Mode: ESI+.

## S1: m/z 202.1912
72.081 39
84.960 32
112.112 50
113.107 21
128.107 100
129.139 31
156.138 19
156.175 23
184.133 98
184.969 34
Ion C10H24N3O+, likely [M+H]+ of C10H23N3O; structure open. RT = 8 s.
Chance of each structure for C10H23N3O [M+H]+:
  N-[4-(4-aminobutylamino)butyl]acetamide, CC(=O)NCCCCNCCCCN (0.07)
  CCC(=O)NCCCCNCCCN (in silico) (0.04)
  none of these (0.89)
Annotated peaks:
  156.138 C9H18NO+ (loss of CH6N2)
  129.139 C7H17N2+ (loss of C3H7NO)
  128.107 C7H14NO+ (loss of C3H10N2)
  113.107 C6H13N2+ (loss of C4H11NO)
  112.112 C7H14N+ (loss of C3H10N2O)
  72.081 C4H10N+

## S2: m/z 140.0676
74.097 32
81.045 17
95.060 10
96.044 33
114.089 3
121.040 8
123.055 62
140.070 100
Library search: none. No formula scored well. By mass alone: 96.044 C5H6NO+, 95.060 C5H7N2+, 81.045 C4H5N2+. RT = 16 s

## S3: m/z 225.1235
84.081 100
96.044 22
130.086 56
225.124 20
Composition C11H17N2O3+; not identified further. Class: Carboxylic acids and derivatives. RT = 18 s.
Chance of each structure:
  2-amino-6-(3-hydroxypyridin-1-ium-1-yl)hexanoic acid, NC(CCCC[n+]1cccc(O)c1)C(=O)O as [M]+ (0.30)
  NC(CCCCn1ccc(=O)cc1)C(=O)O as [M+H]+ (in silico) (0.04)
  none of these (0.66)
Annotated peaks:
  225.124 C11H17N2O3+ (precursor)
  130.086 C6H12NO2+ (loss of C5H5NO)
  96.044 C5H6NO+
  84.081 C5H10N+

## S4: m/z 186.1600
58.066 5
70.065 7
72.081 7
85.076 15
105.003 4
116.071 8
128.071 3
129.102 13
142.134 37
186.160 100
Ion C9H20N3O+, likely [M+H]+ of C9H19N3O; structure open. RT = 18 s.
Annotated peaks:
  186.160 C9H20N3O+ (precursor)
  142.134 C7H16N3+ (loss of C2H4O)
  129.102 C6H13N2O+ (loss of C3H7N)
  85.076 C4H9N2+
  72.081 C4H10N+
  70.065 C4H8N+
  58.066 C3H8N+

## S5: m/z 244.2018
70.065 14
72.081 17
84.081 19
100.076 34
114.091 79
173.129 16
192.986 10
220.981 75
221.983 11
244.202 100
Tentative composition C12H26N3O2+. RT = 19 s.
Annotated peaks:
  244.202 C12H26N3O2+ (precursor)
  173.129 C8H17N2O2+ (loss of C4H9N)
  114.091 C6H12NO+
  100.076 C5H10NO+
  84.081 C5H10N+
  72.081 C4H10N+
  70.065 C4H8N+

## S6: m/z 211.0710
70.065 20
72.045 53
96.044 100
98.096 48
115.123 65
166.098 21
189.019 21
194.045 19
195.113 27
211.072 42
Composition C9H11N2O4+; not identified further. Possibly formed in the source. RT = 21 s

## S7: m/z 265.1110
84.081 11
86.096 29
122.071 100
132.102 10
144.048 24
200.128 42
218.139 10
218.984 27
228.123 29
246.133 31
Composition C12H17N4OS+; not identified further. Class: Diazines. This scan alone may not settle the call. RT = 21 s.
Annotated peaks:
  144.048 C6H10NOS+
  122.071 C6H8N3+
  86.096 C5H12N+
  84.081 C5H10N+

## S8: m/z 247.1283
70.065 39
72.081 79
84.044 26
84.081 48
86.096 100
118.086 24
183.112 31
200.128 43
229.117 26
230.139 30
[M+H]+ of C10H18N2O5; a weak lead is aspartylleucine, CC(C)CC(NC(=O)C(N)CC(=O)O)C(=O)O or something close to it. Class: Carboxylic acids and derivatives. RT = 22 s.
Annotated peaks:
  183.112 C9H15N2O2+ (loss of CH2O2 + H2O)
  118.086 C5H12NO2+
  86.096 C5H12N+
  84.081 C5H10N+
  84.044 C4H6NO+
  72.081 C4H10N+
  70.065 C4H8N+

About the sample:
Organism or sample type: Homo sapiens
Mass spectrometer: Q Exactive
Study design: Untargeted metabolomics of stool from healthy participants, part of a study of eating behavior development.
Extract: ethanol-water (9:1)
Material: stool
Method: C18 RP-UHPLC, Q Exactive, positive mode
Clinical group: healthy
Title: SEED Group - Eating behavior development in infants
